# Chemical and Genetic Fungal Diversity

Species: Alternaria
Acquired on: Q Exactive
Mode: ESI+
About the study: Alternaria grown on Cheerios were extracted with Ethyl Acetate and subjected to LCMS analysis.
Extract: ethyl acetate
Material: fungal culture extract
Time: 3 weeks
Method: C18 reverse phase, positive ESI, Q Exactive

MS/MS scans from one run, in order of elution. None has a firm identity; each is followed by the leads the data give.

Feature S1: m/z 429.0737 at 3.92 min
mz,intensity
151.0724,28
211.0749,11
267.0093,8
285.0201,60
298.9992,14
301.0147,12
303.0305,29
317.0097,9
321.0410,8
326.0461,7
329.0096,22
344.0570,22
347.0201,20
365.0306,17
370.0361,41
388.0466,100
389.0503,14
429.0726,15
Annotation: Formula candidates: C22H14N4O4P+, score 0.09.

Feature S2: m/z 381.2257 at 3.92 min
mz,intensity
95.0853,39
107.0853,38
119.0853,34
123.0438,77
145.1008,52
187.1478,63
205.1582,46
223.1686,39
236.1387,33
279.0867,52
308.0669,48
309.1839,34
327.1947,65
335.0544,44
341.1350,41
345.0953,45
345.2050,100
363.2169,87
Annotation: Ion C21H33O6+, likely [M+H]+ of C21H32O6; structure open.

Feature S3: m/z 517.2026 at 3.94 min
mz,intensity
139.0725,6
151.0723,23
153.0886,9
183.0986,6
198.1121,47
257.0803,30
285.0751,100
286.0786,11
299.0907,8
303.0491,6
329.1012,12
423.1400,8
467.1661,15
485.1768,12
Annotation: Losses from the precursor: CH4O to 485.1768.

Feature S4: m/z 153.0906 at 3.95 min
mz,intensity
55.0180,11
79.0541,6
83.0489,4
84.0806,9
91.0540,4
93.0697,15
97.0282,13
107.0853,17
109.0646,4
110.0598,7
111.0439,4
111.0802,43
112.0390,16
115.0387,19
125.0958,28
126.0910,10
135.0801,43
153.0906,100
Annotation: Losses from the precursor: H2O to 135.0801, CO to 125.0958, C2H2O to 111.0802, CH2O2 to 107.0853. Low-mass fragments fit 135.0801 C9H11O+, 125.0958 C8H13O+, 111.0802 C7H11O+, 107.0853 C8H11+, 97.0282 C5H5O2+, 93.0697 C7H9+, 84.0806 C5H10N+, 55.0180 C3H3O+.

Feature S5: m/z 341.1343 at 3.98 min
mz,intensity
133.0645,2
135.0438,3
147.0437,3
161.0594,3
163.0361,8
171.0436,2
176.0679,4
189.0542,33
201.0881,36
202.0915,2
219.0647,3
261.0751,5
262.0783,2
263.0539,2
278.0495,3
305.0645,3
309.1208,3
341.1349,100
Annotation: Best ion formula, uncertain: C18H22NaO5+. This ion alone may not settle the call.

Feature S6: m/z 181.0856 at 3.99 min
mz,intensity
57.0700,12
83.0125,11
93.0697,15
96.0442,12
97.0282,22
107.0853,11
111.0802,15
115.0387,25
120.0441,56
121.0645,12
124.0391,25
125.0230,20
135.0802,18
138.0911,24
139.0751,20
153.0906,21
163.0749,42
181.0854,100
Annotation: Main product ions: 163.0749 C10H11O2+, 115.0387 C5H7O3+. Ion C10H13O3+, likely [M+H]+ of C10H12O3; structure open.

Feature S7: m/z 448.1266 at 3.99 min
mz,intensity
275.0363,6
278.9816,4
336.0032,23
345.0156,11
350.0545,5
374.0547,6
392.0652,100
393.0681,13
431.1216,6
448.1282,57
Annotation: Likely metal adduct ion.

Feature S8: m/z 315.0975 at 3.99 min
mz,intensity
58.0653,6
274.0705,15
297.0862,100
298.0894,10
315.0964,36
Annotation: Best ion formula, uncertain: C16H15N2O5+.

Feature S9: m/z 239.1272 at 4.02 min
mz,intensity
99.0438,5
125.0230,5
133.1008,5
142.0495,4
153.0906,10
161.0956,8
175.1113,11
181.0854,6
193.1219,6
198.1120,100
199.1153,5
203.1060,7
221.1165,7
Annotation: Peaks explained: 175.1113 C12H15O+, 153.0906 C9H13O2+. Ion C13H19O4+, likely [M+H]+ of C13H18O4; structure open. Some main peaks are unassigned, so the spectrum may be mixed.

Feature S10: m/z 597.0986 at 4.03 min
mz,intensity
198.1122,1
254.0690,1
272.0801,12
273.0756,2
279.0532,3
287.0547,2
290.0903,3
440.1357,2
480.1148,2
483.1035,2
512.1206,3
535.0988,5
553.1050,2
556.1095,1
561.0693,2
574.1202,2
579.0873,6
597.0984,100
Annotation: Ion C30H22NaO12+, likely [M+Na]+ of C30H22O12; structure open. This scan alone may not settle the call.

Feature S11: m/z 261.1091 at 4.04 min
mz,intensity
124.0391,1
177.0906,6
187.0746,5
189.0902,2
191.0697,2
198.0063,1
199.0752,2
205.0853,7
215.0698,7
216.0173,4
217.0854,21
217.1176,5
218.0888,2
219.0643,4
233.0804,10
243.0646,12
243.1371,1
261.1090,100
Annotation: Ion formula C13H18NaO4+; adduct and structure open. This ion alone may not settle the call.

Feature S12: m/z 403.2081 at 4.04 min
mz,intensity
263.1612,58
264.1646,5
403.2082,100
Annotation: Ion C21H32NaO6+, likely [M+Na]+ of C21H32O6; structure open.
Candidates for C21H32O6 [M+Na]+, with the chance of each: Tricycloalterfurene C, CC(=CC1CC2(C)OC3=C(CC2O1)C(=O)CCC3O)CCC(O)C(C)(C)O: 0.14; Tricycloalterfurene D, CC(=CC1CC2(C)OC3=C(CC2O1)C(=O)C(O)CC3)CCC(O)C(C)(C)O: 0.13; CC1CC(=O)C2=C(O1)OC1(C)CCC3(O)C(C)(C)C(O)CC(O)C3(C)C1C2: 0.06; other: 0.67

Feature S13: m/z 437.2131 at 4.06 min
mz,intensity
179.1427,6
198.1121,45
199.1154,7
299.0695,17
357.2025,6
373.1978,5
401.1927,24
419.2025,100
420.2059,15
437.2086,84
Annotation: Losses from the precursor: H2O to 419.2025, 2 H2O to 401.1927.

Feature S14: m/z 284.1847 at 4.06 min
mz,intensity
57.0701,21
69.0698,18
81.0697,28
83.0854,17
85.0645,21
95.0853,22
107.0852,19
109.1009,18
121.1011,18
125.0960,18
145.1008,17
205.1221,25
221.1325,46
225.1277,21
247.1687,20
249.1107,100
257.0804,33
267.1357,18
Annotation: Fragment formulas: 205.1221 C13H17O2+, 81.0697 C6H9+. Ion C15H26NO4+, likely [M+NH4]+ of C15H22O4; structure open.

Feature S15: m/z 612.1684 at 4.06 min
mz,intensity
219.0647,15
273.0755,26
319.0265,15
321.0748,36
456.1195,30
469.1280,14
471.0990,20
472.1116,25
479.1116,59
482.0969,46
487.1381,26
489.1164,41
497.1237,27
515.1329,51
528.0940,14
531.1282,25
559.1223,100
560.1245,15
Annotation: Best ion formula, uncertain: C30H30NO13+.
